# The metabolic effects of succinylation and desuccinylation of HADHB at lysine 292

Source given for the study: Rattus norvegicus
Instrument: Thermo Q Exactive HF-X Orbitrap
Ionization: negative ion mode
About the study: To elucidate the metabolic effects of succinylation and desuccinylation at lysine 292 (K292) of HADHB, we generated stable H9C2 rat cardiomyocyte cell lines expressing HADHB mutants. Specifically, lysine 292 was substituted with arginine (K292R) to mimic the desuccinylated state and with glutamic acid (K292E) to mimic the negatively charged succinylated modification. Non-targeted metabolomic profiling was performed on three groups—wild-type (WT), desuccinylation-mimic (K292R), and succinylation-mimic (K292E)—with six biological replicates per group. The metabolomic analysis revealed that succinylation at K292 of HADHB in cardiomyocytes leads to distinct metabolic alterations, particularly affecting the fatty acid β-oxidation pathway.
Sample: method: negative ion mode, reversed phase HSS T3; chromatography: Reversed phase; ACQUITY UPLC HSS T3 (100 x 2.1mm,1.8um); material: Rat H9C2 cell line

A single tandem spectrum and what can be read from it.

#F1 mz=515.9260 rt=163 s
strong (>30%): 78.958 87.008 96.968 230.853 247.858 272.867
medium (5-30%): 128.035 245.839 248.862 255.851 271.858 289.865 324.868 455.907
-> Reads as inorganic or metal-containing ion. Confidence 0.65.
